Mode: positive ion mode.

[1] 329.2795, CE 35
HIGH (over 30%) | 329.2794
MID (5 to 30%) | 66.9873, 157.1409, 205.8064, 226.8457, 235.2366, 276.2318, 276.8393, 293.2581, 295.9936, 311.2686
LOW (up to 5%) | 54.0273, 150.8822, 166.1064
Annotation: Tentative composition C18H37N2O3+. Eluted at 3.7 min.

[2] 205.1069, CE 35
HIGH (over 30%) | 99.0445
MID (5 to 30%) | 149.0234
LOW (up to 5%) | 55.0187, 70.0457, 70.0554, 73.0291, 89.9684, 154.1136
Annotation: [M+H]+ of C9H16O5, probably 2-[2-(2-hydroxyethoxy)ethoxy]ethyl prop-2-enoate, C=CC(=O)OCCOCCOCCO. Class: Carboxylic acids and derivatives. Eluted at 3.7 min.
Structure candidates for C9H16O5 [M+H]+, most likely first: 2-[2-(2-hydroxyethoxy)ethoxy]ethyl prop-2-enoate, C=CC(=O)OCCOCCOCCO, p=0.73; something else, p=0.27
Fragment ions: 55.0187 C3H3O+; 73.0291 C3H5O2+; 99.0445 C5H7O2+ (piece *CCOC(=O)C=C)

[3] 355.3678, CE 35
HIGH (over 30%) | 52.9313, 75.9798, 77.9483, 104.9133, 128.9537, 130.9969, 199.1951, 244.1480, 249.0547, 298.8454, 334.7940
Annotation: Tentative composition C22H47N2O+. This ion alone may not settle the call. Much of the strong signal is not assigned to this ion. Eluted at 3.7 min.

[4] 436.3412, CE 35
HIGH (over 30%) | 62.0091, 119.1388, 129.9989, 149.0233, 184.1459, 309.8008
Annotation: Tentative composition C26H46NO4+. This scan alone may not settle the call. Eluted at 3.9 min.
Structure candidates for C26H42O4 [M+NH4]+, most likely first: Dinonyl phthalate, CCCCCCCCCOC(=O)c1ccccc1C(=O)OCCCCCCCCC, p=0.14; 2-octadecoxycarbonylbenzoic acid, CCCCCCCCCCCCCCCCCCOC(=O)c1ccccc1C(=O)O, p=0.04; Octyl decyl phthalate, CCCCCCCCCCOC(=O)c1ccccc1C(=O)OCCCCCCCC, p=0.03; bis(2-ethylheptyl) benzene-1,2-dicarboxylate, CCCCCC(CC)COC(=O)c1ccccc1C(=O)OCC(CC)CCCCC, p=0.03; something else, p=0.76
Fragment ions: 149.0233 C8H5O3+

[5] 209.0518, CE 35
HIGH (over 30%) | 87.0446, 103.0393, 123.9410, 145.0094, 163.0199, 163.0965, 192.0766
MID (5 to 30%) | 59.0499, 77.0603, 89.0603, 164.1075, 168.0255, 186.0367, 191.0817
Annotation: Low-mass fragments fit 103.0393 C4H7O3+. No confident formula. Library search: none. The spectrum may be mixed. Eluted at 5.0 min.

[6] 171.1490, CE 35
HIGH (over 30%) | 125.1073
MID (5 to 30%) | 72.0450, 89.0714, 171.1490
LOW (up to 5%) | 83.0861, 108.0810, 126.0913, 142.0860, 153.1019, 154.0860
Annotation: Tentative composition C9H19N2O+. May be an in-source fragment. The spectrum may be mixed. Eluted at 5.6 min.
Fragment ions: 72.0450 C3H6NO+ loss of C6H13N; 89.0714 C3H9N2O+ loss of C6H10; 125.1073 C7H13N2+ loss of C2H6O; 171.1490 C9H19N2O+ (precursor)

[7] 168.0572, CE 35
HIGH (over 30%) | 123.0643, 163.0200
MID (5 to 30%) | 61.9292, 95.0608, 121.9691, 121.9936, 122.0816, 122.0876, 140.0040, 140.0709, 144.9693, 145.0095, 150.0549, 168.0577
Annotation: Low-mass fragments fit 122.0816 C4H12NO3+. No confident formula. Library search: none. Eluted at 5.7 min.

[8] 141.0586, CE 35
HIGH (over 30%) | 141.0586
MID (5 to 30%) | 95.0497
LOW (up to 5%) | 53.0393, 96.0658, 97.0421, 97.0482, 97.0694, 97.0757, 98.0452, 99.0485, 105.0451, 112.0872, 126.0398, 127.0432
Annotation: Neutral losses: C2H2O to 99.0485, CO2 to 97.0694. No confident formula. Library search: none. Eluted at 6.0 min.

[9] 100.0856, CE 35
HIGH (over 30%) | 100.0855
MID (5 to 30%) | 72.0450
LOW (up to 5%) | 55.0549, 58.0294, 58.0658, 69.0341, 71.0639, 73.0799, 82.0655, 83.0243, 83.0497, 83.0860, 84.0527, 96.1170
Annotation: No confident formula. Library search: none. The spectrum may be mixed. Eluted at 6.1 min.

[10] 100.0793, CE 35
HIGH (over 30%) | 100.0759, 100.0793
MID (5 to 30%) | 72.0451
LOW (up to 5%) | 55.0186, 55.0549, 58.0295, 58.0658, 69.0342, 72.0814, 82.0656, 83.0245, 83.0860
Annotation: No confident formula. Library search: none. The spectrum may be mixed. Eluted at 6.2 min.

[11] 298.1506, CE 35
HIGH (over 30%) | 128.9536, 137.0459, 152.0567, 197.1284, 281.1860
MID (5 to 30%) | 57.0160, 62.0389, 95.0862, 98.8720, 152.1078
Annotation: Low-mass fragments fit 137.0459 C5H5N4O+, 95.0862 C7H11+. No confident formula. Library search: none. Eluted at 6.3 min.

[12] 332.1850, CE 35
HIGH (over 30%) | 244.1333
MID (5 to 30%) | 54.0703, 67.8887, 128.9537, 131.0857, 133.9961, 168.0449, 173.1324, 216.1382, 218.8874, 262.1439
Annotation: Tentative composition C19H26NO4+. Eluted at 6.7 min.
Fragment ions: 131.0857 C10H11+; 168.0449 C11H6NO+; 173.1324 C13H17+; 216.1382 C14H18NO+; 244.1333 C15H18NO2+ loss of C4H8O2; 262.1439 C15H20NO3+ loss of C4H6O

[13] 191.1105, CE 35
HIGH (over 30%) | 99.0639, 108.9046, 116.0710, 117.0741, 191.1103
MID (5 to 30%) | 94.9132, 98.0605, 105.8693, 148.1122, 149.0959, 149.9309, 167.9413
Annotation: Ion formula C8H16NO4+; adduct and structure open. What was isolated is the M+1 isotope of that ion. Eluted at 6.7 min.

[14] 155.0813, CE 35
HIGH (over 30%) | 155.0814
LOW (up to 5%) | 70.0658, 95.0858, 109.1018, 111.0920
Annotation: Ion C7H11N2O2+, likely [M+H]+ of C7H10N2O2; structure open. Eluted at 7.0 min.
Fragment ions: 70.0658 C4H8N+ loss of C3H3NO2; 111.0920 C6H11N2+ loss of CO2; 155.0814 C7H11N2O2+ (precursor)

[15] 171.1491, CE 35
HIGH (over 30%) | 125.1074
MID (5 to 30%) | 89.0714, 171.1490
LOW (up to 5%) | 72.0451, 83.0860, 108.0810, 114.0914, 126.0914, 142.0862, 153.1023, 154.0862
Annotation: Ion C9H19N2O+, likely [M+H]+ of C9H18N2O; structure open. The spectrum may be mixed. Eluted at 7.1 min.
Fragment ions: 89.0714 C3H9N2O+ loss of C6H10; 125.1074 C7H13N2+ loss of C2H6O; 171.1490 C9H19N2O+ (precursor)

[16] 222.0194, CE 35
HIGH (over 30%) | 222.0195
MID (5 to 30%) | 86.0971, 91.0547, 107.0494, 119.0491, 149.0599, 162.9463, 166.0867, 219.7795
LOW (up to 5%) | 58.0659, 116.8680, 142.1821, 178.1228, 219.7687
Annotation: Tentative composition C5H13KNO4S+. This scan alone may not settle the call. Eluted at 7.3 min.

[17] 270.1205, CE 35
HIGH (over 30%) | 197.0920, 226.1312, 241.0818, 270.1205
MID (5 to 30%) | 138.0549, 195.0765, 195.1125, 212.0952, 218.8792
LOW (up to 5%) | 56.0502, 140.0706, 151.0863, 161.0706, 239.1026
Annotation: Neutral losses: CO2 to 226.1312. Low-mass fragments fit 138.0549 C7H8NO2+. No confident formula. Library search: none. Eluted at 7.4 min.

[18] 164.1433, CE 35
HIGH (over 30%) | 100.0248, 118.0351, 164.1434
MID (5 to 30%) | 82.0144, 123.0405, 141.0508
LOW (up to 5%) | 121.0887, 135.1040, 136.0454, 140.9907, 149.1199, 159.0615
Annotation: Tentative composition C11H18N+. The call may need more than this one scan. Much of the strong signal is not assigned to this ion. The spectrum may be mixed. Eluted at 7.8 min.

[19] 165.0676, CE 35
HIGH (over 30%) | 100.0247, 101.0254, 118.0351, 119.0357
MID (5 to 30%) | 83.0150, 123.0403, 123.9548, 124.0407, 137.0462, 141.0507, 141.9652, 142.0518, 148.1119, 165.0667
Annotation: No confident formula. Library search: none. Eluted at 8.1 min.

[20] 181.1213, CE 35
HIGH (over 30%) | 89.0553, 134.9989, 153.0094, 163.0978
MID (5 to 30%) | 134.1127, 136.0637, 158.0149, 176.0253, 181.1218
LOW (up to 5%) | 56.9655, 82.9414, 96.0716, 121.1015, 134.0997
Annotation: Neutral losses: C2H7N to 136.0637. No confident formula. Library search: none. Eluted at 8.3 min.

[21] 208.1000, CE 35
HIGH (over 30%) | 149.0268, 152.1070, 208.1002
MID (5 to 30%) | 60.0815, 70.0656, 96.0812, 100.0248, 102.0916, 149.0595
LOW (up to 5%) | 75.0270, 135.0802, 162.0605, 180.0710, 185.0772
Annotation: Tentative composition C8H18NO3S+. Eluted at 8.6 min.

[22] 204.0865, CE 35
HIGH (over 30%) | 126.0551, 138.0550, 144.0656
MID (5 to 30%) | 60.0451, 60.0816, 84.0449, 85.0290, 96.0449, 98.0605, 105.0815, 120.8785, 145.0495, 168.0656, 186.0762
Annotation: [M+H-H2O]+ of C8H15NO6; probably N-acetylglucosamine, CC(=O)NC1C(O)OC(CO)C(O)C1O or a near isomer. Class: Organooxygen compounds. The spectrum may be mixed. Eluted at 8.7 min.
Structure candidates for C8H15NO6 [M+H-H2O]+, most likely first: N-acetylglucosamine, CC(=O)NC1C(O)OC(CO)C(O)C1O, p=0.44; N-Acetyl-D-Mannosamine, CC(=O)NC(C=O)C(O)C(O)C(O)CO, p=0.05; something else, p=0.51
Fragment ions: 60.0451 C2H6NO+; 60.0816 C3H10N+; 84.0449 C4H6NO+; 85.0290 C4H5O2+; 96.0449 C5H6NO+; 98.0605 C5H8NO+; 126.0551 C6H8NO2+ loss of C2H6O3; 138.0550 C7H8NO2+ loss of CH6O3; 144.0656 C6H10NO3+ loss of C2H4O2; 145.0495 C6H9O4+ loss of C2H5NO; 168.0656 C8H10NO3+ loss of 2 H2O; 186.0762 C8H12NO4+ loss of H2O

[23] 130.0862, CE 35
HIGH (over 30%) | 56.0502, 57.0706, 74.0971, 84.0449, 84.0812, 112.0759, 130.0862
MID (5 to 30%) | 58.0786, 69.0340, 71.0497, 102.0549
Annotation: Ion C6H12NO2+, likely [M+H]+ of C6H11NO2; structure open. This scan alone may not settle the call. The spectrum may be mixed. Eluted at 8.7 min.
Fragment ions: 56.0502 C3H6N+ loss of C3H6O2; 57.0706 C4H9+ loss of C2H3NO2; 69.0340 C4H5O+ loss of C2H7NO; 71.0497 C4H7O+ loss of C2H5NO; 74.0971 C4H12N+ loss of C2O2; 84.0449 C4H6NO+ loss of C2H6O; 84.0812 C5H10N+ loss of CH2O2; 102.0549 C4H8NO2+ loss of C2H4; 112.0759 C6H10NO+ loss of H2O; 130.0862 C6H12NO2+ (precursor)

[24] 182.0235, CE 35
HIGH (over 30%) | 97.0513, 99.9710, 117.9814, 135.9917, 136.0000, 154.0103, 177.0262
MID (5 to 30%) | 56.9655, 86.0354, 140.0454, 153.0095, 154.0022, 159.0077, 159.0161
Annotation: No confident formula. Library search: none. Eluted at 9.0 min.

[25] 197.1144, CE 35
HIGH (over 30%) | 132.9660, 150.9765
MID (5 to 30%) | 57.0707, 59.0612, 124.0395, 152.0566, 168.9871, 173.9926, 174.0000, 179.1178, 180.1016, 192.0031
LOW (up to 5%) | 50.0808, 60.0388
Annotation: Low-mass fragments fit 124.0395 C6H6NO2+. No confident formula. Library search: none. The spectrum may be mixed. Eluted at 9.1 min.

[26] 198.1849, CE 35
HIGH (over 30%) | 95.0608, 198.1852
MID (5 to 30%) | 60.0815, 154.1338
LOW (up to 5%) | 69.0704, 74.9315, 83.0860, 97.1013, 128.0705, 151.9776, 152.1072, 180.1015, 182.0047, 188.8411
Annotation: Tentative composition C12H24NO+. The spectrum may be mixed. Eluted at 9.1 min.

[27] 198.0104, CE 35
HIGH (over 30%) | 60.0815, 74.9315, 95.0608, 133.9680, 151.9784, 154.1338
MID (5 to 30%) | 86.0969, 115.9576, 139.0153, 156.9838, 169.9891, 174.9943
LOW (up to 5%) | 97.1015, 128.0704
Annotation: No confident formula. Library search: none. The spectrum may be mixed. Eluted at 9.3 min.

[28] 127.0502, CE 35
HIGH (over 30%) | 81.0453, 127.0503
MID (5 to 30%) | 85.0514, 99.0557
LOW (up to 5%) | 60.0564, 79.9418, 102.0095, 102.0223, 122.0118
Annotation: [M+H]+ of C5H6N2O2, probably 4-imidazoleacetic acid, O=C(O)Cc1cnc[nH]1. Class: Azoles. The spectrum may be mixed. Eluted at 9.4 min.
Structure candidates for C5H6N2O2 [M+H]+, most likely first: 4-imidazoleacetic acid, O=C(O)Cc1cnc[nH]1, p=0.77; something else, p=0.23
Fragment ions: 81.0453 C4H5N2+ loss of CH2O2; 99.0557 C4H7N2O+ loss of CO; 127.0503 C5H7N2O2+ (precursor)

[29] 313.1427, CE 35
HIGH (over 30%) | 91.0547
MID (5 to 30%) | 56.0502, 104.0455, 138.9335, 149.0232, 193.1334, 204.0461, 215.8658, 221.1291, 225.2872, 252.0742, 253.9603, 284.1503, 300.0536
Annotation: Tentative composition C19H21O4+. The call may need more than this one scan. Eluted at 9.5 min.
Structure candidates for C19H20O4 [M+H]+, most likely first: Benzyl butyl phthalate, CCCCOC(=O)c1ccccc1C(=O)OCc1ccccc1, p=0.53; something else, p=0.47
Fragment ions: 91.0547 C7H7+; 149.0232 C8H5O3+

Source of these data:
Mass spectrometer: Q Exactive
Study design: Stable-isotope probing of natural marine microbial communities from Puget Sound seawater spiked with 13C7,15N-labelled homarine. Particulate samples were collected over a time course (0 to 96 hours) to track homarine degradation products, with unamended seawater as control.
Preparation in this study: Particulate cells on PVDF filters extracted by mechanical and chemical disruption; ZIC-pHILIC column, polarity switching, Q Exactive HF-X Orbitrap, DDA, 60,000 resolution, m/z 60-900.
Run details: setting: Puget Sound seawater, 8 m depth, summer; time: 24 hours; latitude and longitude as deposited: 48.15 N, 123.01 W; method: HILIC positive mode DDA; treatment: 13C7,15N-labelled homarine; material: marine particulate matter on filter; dose: 90 nM
Data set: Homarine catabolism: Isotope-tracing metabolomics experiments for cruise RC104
